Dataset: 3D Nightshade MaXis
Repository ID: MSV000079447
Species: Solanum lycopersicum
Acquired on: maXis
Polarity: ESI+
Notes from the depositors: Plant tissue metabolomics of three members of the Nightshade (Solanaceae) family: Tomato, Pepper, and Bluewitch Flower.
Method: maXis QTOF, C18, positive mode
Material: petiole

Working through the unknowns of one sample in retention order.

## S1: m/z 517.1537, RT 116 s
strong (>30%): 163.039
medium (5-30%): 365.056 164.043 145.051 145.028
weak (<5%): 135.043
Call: Tentatively O=C(C=Cc1ccc(OC2OC(CO)C(O)C(O)C2O)c(O)c1)OC1CC(O)(C(=O)O)CC(O)C1O or a related isomer (C22H28O14, [M+H]+). (p = 0.51).
Ranked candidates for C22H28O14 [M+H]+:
- O=C(C=Cc1ccc(OC2OC(CO)C(O)C(O)C2O)c(O)c1)OC1CC(O)(C(=O)O)CC(O)C1O, p=0.18
- 4-O-(4-O-glucopyranosylcaffeoyl)quinic acid, O=C(C=Cc1ccc(OC2OC(CO)C(O)C(O)C2O)c(O)c1)OC1C(O)CC(O)(C(=O)O)CC1O, p=0.06
- other, p=0.76
Peak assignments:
- m/z 163.039 C9H7O3+
- m/z 145.051 C6H9O4+
- m/z 145.028 C9H5O2+
- m/z 135.043 C8H7O2+

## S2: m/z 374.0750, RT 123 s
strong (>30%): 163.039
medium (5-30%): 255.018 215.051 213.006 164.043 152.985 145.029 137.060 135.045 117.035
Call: No formula scored well. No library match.

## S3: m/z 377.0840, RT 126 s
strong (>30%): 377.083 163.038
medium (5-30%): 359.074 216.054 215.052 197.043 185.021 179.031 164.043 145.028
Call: Likely Chlorogenic Acid, O=C(C=Cc1ccc(O)c(O)c1)OC1CC(O)(C(=O)O)CC(O)C1O (C16H18O9, [M+Na]+). Class: Organooxygen compounds. (p = 0.72).
Ranked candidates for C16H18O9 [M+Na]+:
- Chlorogenic Acid, O=C(C=Cc1ccc(O)c(O)c1)OC1CC(O)(C(=O)O)CC(O)C1O, p=0.72
- Cryptochlorogenic acid, O=C(C=Cc1ccc(O)c(O)c1)OC1C(O)CC(O)(C(=O)O)CC1O, p=0.05
- 1-Caffeoylquinic acid, O=C(C=Cc1ccc(O)c(O)c1)OC1(C(=O)O)CC(O)C(O)C(O)C1, p=0.03
- other, p=0.20
Peak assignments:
- m/z 377.083 precursor
- m/z 359.074 C16H16NaO8+ (loss of H2O)
- m/z 215.052 C7H12NaO6+
- m/z 197.043 C7H10NaO5+
- m/z 185.021 C9H6NaO3+
- m/z 179.031 C7H8NaO4+
- m/z 163.038 C7H8NaO3+
- m/z 145.028 C9H5O2+

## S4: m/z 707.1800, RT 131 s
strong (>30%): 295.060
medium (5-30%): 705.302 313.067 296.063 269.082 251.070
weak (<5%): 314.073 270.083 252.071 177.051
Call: Likely formula C32H34O18 ([M+H]+, ion C32H35O18+). Class: Aryltetralin lignans. (p = 0.83).
Ranked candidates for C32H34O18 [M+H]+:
- O=C(OC1CC(O)(C(=O)O)CC(O)C1O)C1=Cc2cc(O)c(O)cc2C(c2ccc(O)c(O)c2)C1C(=O)OC1CC(O)(C(=O)O)CC(O)C1O, p=0.50
- O=C(C=Cc1cc(O)c2c(c1)C(c1ccc(O)c(O)c1)C(C(=O)OC1CC(O)(C(=O)O)CC(O)C1O)O2)OC1CC(O)(C(=O)O)CC(O)C1O, p=0.04
- O=C(C=Cc1ccc(O)c2c1C(C(=O)OC1CC(O)(C(=O)O)CC(O)C1O)C(c1ccc(O)c(O)c1)O2)OC1CC(O)(C(=O)O)CC(O)C1O, p=0.04
- O=C(C=Cc1cc(O)c2c(c1)C(C(=O)OC1CC(O)(C(=O)O)CC(O)C1O)C(c1ccc(O)c(O)c1)O2)OC1CC(O)(C(=O)O)CC(O)C1O, p=0.03
- other, p=0.39
Peak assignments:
- m/z 295.060 C17H11O5+
- m/z 269.082 C16H13O4+
- m/z 251.070 C16H11O3+

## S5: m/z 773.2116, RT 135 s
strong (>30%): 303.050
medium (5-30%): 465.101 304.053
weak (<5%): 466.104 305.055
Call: Tentatively CC1OC(OCC2OC(Oc3cc(O)c4c(=O)c(OC5OC(CO)C(O)C(O)C5O)c(-c5ccc(O)c(O)c5)oc4c3)C(O)C(O)C2O)C(O)C(O)C1O or a related isomer (C33H40O21, [M+H]+). (p = 0.53).
Peak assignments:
- m/z 465.101 C21H21O12+
- m/z 303.050 C15H11O7+

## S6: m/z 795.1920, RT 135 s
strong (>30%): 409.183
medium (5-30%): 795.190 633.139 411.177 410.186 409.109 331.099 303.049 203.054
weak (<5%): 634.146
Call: Likely formula C33H40O21 ([M+Na]+, ion C33H40NaO21+). (p = 0.84).
Ranked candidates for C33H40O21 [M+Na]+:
- quercetin 3-rutinoside-7-galactoside, CC1OC(OCC2OC(Oc3c(-c4ccc(O)c(O)c4)oc4cc(OC5OC(CO)C(O)C(O)C5O)cc(O)c4c3=O)C(O)C(O)C2O)C(O)C(O)C1O, p=0.17
- CC1OC(Oc2cc(O)c3c(=O)c(OC4OC(CO)C(O)C(O)C4O)c(-c4ccc(O)c(O)c4)oc3c2)C(O)C(O)C1OC1OC(CO)C(O)C(O)C1O, p=0.07
- CC1OC(Oc2c(-c3ccc(O)c(O)c3)oc3cc(OC4OC(CO)C(O)C(O)C4O)cc(O)c3c2=O)C(OC2OC(CO)C(O)C(O)C2O)C(O)C1O, p=0.04
- other, p=0.72
Peak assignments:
- m/z 795.190 precursor
- m/z 203.054 C6H12NaO6+

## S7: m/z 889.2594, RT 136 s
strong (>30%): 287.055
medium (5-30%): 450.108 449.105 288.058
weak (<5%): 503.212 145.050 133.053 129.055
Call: Tentatively CC1OC(OCC2OC(Oc3c(-c4ccc(O)cc4)oc4cc(OC5OC(CO)C(O)C(O)C5O)cc(O)c4c3=O)C(OC3OCC(O)C(O)C3O)C(O)C2O)C(O)C(O)C1O or a related isomer (C38H48O24, [M+H]+). (p = 0.52).
Peak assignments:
- m/z 449.105 C28H17O6+
- m/z 287.055 C15H11O6+

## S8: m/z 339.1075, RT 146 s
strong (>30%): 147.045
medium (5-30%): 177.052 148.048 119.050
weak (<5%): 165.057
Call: [M+H]+ of C16H18O8; best candidate, uncertain: O=C(C=Cc1ccc(O)cc1)OC1CC(O)(C(=O)O)CC(O)C1O. (p = 0.51).
Ranked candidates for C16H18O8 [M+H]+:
- O=C(C=Cc1ccc(O)cc1)OC1CC(O)(C(=O)O)CC(O)C1O, p=0.51
- 4-P-Coumaroylquinic acid, O=C(C=Cc1ccc(O)cc1)OC1C(O)CC(O)(C(=O)O)CC1O, p=0.12
- other, p=0.37
Peak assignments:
- m/z 147.045 C9H7O2+
- m/z 119.050 C8H7O+

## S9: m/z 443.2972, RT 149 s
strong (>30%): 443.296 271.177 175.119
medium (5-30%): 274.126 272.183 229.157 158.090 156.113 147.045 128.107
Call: Likely formula C20H38N6O5 ([M+H]+, ion C20H39N6O5+). (p = 0.90).
Ranked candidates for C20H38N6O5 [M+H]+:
- Leupeptin acid, CC(=O)NC(CC(C)C)C(=O)NC(CC(C)C)C(=O)NC(CCCN=C(N)N)C(=O)O, p=0.11
- other, p=0.89
Peak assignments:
- m/z 443.296 precursor
- m/z 271.177 C12H23N4O3+
- m/z 229.157 C11H21N2O3+
- m/z 175.119 C6H15N4O2+
- m/z 156.113 C7H14N3O+
- m/z 147.045 C9H7O2+
- m/z 128.107 C7H14NO+

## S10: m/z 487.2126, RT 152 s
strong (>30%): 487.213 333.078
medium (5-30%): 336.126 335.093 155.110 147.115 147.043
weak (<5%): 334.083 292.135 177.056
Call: Tentatively C=CC(C)(CCC=C(C)CO)OC1OC(COC2OCC(O)C(O)C2O)C(O)C(O)C1O or a related isomer (C21H36O11, [M+Na]+). Class: Fatty Acyls. (p = 0.51).
Ranked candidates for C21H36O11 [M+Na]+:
- C=CC(C)(CCC=C(C)CO)OC1OC(COC2OCC(O)C(O)C2O)C(O)C(O)C1O, p=0.17
- other, p=0.83
Peak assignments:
- m/z 487.213 precursor
- m/z 333.078 C11H18NaO10+
- m/z 177.056 C10H9O3+

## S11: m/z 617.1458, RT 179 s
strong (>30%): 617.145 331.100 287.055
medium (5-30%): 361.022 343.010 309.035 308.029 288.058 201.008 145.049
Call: Likely kaempferol-3-O-rutinoside, CC1OC(OCC2OC(Oc3c(-c4ccc(O)cc4)oc4cc(O)cc(O)c4c3=O)C(O)C(O)C2O)C(O)C(O)C1O or a close isomer (C27H30O15, [M+Na]+). (p = 0.82).
Ranked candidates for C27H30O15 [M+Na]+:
- kaempferol-3-O-rutinoside, CC1OC(OCC2OC(Oc3c(-c4ccc(O)cc4)oc4cc(O)cc(O)c4c3=O)C(O)C(O)C2O)C(O)C(O)C1O, p=0.82
- Kaempferol-7-O-neohesperidoside, CC1OC(OC2C(Oc3c(-c4ccc(O)cc4)oc4cc(O)cc(O)c4c3=O)OC(CO)C(O)C2O)C(O)C(O)C1O, p=0.03
- other, p=0.15
Peak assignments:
- m/z 617.145 precursor
- m/z 145.049 C6H9O4+

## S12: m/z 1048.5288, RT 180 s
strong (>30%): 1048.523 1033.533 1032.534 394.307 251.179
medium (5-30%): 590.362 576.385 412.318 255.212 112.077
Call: Best ion formula, uncertain: C50H82NO22+.

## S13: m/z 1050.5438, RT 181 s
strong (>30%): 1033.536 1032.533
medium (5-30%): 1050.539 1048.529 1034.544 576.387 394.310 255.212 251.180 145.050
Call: Likely formula C50H83NO22 ([M+H]+, ion C50H84NO22+). Class: Steroids and steroid derivatives. (p = 0.77).
Ranked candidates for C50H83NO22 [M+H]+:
- Lycoperoside H, CC1CNC2C(C)C3C(CC4C5CCC6CC(OC7OC(CO)C(OC8OC(CO)C(O)C(OC9OCC(O)C(O)C9O)C8OC8OC(CO)C(O)C(O)C8O)C(O)C7O)CCC6(C)C5CCC43C)OC2(O)C1, p=0.10
- CC1CNC2(OC3CC4C5CCC6CC(OC7OC(CO)C(OC8OC(CO)C(O)C(OC9OCC(O)C(O)C9O)C8OC8OC(CO)C(O)C(O)C8O)C(O)C7O)CCC6(C)C5CCC4(C)C3C2C)C(O)C1 (in silico), p=0.08
- CC1CCC2(CC3OC4C5CCC6CC(OC7OC(CO)C(OC8C(CO)OC(O)C(OOC9OC(CO)C(O)C(O)C9O)C8OC8CC(O)C(O)C(O)O8)C(O)C7O)CCC6(C)C5CCC4(C)C3C2C)NC1, p=0.04
- other, p=0.78
Peak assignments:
- m/z 1050.539 precursor
- m/z 1032.533 C50H82NO21+ (loss of H2O)
- m/z 394.310 C27H40NO+
- m/z 255.212 C19H27+
- m/z 251.180 C19H23+
- m/z 145.050 C6H9O4+

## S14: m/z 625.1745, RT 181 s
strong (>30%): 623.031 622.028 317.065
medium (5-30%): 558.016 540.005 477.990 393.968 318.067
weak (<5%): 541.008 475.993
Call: Ion formula C28H33O16+; adduct and structure open. Some main peaks are unassigned, so the spectrum may be mixed.

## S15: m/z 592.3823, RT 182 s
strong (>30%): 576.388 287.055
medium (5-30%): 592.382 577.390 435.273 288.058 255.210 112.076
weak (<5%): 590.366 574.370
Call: Best ion formula, uncertain: C33H54NO8+.

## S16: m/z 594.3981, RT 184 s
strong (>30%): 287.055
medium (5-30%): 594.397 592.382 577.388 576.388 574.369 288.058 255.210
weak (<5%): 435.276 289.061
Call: Best ion formula, uncertain: C33H56NO8+. (p = 0.85).
Peak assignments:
- m/z 594.397 precursor
- m/z 576.388 C33H54NO7+ (loss of H2O)
- m/z 287.055 C15H11O6+
- m/z 255.210 C19H27+

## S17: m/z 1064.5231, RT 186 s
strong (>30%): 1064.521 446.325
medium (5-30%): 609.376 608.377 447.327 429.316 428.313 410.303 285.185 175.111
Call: Likely formula C50H81NO23 ([M+H]+, ion C50H82NO23+). (p = 0.81).
Peak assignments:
- m/z 1064.521 precursor
- m/z 608.377 C33H54NO9+
- m/z 429.316 C31H41O+
- m/z 285.185 C19H25O2+
- m/z 175.111 C12H15O+

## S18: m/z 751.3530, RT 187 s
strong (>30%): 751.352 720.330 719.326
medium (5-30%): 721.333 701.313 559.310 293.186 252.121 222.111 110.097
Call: Fragments with one fitting formula: 110.097 C7H12N+. Formula candidates: C39H51N4O11+, score 0.09. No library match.

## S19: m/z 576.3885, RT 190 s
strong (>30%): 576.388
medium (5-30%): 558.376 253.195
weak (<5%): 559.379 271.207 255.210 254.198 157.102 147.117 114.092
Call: Tentatively 3beta-{O-glucopyranosyloxy}-22alphaN-spirosol-5-ene, CC1CCC2(NC1)OC1CC3C4CC=C5CC(OC6OC(CO)C(O)C(O)C6O)CCC5(C)C4CCC3(C)C1C2C or a related isomer (C33H53NO7, [M+H]+). (p = 0.55).
Ranked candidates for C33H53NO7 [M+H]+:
- 3beta-{O-glucopyranosyloxy}-22alphaN-spirosol-5-ene, CC1CCC2(NC1)OC1CC3C4CC=C5CC(OC6OC(CO)C(O)C(O)C6O)CCC5(C)C4CCC3(C)C1C2C, p=0.55
- other, p=0.45
Peak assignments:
- m/z 576.388 precursor
- m/z 558.376 C33H52NO6+ (loss of H2O)
- m/z 271.207 C19H27O+
- m/z 255.210 C19H27+
- m/z 253.195 C19H25+
- m/z 157.102 C12H13+
- m/z 147.117 C11H15+
- m/z 114.092 C6H12NO+

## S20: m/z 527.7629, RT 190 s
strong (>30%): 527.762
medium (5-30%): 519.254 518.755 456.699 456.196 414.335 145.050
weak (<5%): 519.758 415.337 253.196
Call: No formula scored well. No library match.

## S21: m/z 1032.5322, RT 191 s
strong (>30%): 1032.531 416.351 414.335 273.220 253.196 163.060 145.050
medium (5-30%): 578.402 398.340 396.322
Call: No formula scored well. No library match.

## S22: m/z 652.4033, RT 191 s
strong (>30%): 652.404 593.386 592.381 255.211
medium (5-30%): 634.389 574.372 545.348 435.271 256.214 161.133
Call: Likely formula C35H57NO10 ([M+H]+, ion C35H58NO10+). (p = 0.85).
Ranked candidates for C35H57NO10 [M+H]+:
- CC(=O)OC1CC(CO)CNC12OC1CC3C4CCC5CC(OC6OC(CO)C(O)C(O)C6O)CCC5(C)C4CCC3(C)C1C2C (in silico), p=0.21
- other, p=0.79
Peak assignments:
- m/z 652.404 precursor
- m/z 592.381 C33H54NO8+ (loss of C2H4O2)
- m/z 545.348 C32H49O7+
- m/z 255.211 C19H27+
- m/z 161.133 C12H17+

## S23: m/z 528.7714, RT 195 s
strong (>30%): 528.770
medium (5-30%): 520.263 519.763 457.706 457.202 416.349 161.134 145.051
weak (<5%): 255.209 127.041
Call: Fragments with one fitting formula: 161.134 C12H17+. No formula scored well. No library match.

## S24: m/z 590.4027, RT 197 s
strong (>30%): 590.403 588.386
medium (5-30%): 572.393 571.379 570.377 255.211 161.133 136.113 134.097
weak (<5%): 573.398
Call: Neutral losses: H2O to 572.393. Fragments with one fitting formula: 136.113 C9H14N+, 134.097 C9H12N+. Formula candidates: C32H57NNaO7+, score 0.35; C41H52NO2+, score 0.20. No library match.

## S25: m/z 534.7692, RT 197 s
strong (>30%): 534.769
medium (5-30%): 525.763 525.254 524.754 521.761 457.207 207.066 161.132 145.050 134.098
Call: Fragments with one fitting formula: 134.098 C9H12N+. No formula scored well. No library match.

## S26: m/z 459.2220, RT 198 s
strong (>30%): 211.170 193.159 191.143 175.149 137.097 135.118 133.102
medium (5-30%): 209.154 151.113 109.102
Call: Tentatively CC1=CC(=O)CC(C)(C)C1CCC(C)OC1OC(COC(=O)CC(=O)O)C(O)C(O)C1O or a related isomer (C22H34O10, [M+H]+). (p = 0.66).
Ranked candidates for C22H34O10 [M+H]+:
- CC1=CC(=O)CC(C)(C)C1CCC(C)OC1OC(COC(=O)CC(=O)O)C(O)C(O)C1O, p=0.66
- other, p=0.34
Peak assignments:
- m/z 211.170 C13H23O2+
- m/z 209.154 C13H21O2+
- m/z 193.159 C13H21O+
- m/z 191.143 C13H19O+
- m/z 175.149 C13H19+
- m/z 151.113 C10H15O+
- m/z 137.097 C9H13O+
- m/z 135.118 C10H15+
- m/z 133.102 C10H13+
- m/z 109.102 C8H13+

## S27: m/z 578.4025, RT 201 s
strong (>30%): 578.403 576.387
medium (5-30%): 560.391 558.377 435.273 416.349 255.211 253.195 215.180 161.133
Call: Ion formula C33H56NO7+; adduct and structure open. (p = 0.91).
Peak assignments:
- m/z 578.403 precursor
- m/z 435.273 C25H39O6+
- m/z 255.211 C19H27+
- m/z 253.195 C19H25+
- m/z 215.180 C16H23+
- m/z 161.133 C12H17+

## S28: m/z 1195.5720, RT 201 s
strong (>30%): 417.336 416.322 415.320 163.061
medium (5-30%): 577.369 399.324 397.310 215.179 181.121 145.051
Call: Tentatively CC(CCC1(O)OC2CC3C4CC=C5CC(OC6OC(CO)C(OC7OC(CO)C(O)C(OC8OCC(O)C(O)C8O)C7OC7OC(CO)C(O)C(O)C7O)C(O)C6O)CCC5(C)C4CCC3(C)C2C1C)COC1OC(CO)C(O)C(O)C1O or a related isomer (C56H92O28, [M+H-H2O]+). (p = 0.52).
Peak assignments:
- m/z 417.336 C27H45O3+
- m/z 415.320 C27H43O3+
- m/z 399.324 C27H43O2+
- m/z 397.310 C27H41O2+
- m/z 215.179 C16H23+
- m/z 163.061 C6H11O5+
- m/z 145.051 C6H9O4+

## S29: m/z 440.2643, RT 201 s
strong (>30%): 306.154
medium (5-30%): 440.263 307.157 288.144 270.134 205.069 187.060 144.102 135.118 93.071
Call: Formula candidates: C23H38NO7+, score 0.61. Assuming C23H38NO7+: peaks explained: 306.154 C13H24NO7+, 288.144 C13H22NO6+, 270.134 C13H20NO5+, 187.060 C8H11O5+, 144.102 C7H14NO2+, 135.118 C10H15+, 93.071 C7H9+. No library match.

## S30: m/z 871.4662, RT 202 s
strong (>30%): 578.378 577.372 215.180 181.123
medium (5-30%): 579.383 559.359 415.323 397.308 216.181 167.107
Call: Likely formula C44H70O17 ([M+H]+, ion C44H71O17+). This scan alone may not settle the call. (p = 0.72).
Ranked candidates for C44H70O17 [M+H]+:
- CC1=C(CCC(C)COC2OC(CO)C(O)C(O)C2O)OC2CC3C4CC=C5CC(OC6OC(CO)C(OC7OCC(O)C(O)C7O)C(O)C6O)CCC5(C)C4CCC3(C)C12, p=0.04
- Capsicoside C3, CC1CCC2(OC1)OC1CC3C4CC=C5CC(OC6OC(CO)C(OC7OC(CO)C(O)C(OC8OCC(O)C(O)C8O)C7O)C(O)C6O)CCC5(C)C4CCC3(C)C1C2C, p=0.04
- CC1CCC2(OC1)OC1CC3C4CC=C5CC(OC6OC(CO)C(OC7OC(COC8OCC(O)C(O)C8O)C(O)C(O)C7O)C(O)C6O)CCC5(C)C4CCC3(C)C1C2C (in silico), p=0.03
- other, p=0.89
Peak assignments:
- m/z 577.372 C33H53O8+
- m/z 415.323 C27H43O3+
- m/z 397.308 C27H41O2+
- m/z 215.180 C16H23+
- m/z 181.123 C11H17O2+
- m/z 167.107 C10H15O2+

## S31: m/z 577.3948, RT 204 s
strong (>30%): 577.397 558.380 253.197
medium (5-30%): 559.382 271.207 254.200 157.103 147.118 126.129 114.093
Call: Fragments with one fitting formula: 157.103 C12H13+, 147.118 C11H15+, 126.129 C8H16N+, 114.093 C6H12NO+. No formula scored well. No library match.

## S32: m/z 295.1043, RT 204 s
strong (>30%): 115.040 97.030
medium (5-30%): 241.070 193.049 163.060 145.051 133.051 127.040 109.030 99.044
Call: Likely formula C11H18O9 ([M+H]+, ion C11H19O9+). (p = 0.82).
Ranked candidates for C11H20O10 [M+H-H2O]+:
- Vicianose, OC1COC(OCC2OC(O)C(O)C(O)C2O)C(O)C1O, p=0.12
- other, p=0.88
Peak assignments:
- m/z 241.070 C11H13O6+ (loss of 3 H2O)
- m/z 193.049 C10H9O4+
- m/z 163.060 C6H11O5+
- m/z 145.051 C6H9O4+
- m/z 133.051 C5H9O4+
- m/z 127.040 C6H7O3+
- m/z 115.040 C5H7O3+
- m/z 109.030 C6H5O2+
- m/z 99.044 C5H7O2+
- m/z 97.030 C5H5O2+

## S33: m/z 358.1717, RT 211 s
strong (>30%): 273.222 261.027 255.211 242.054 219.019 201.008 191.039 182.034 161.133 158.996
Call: Fragments with one fitting formula: 161.133 C12H17+. No formula scored well. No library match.

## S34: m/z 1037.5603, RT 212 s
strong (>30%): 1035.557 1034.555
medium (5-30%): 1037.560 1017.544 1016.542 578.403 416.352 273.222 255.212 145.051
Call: Likely formula C49H81NO21 ([M+NH4]+, ion C49H85N2O21+).
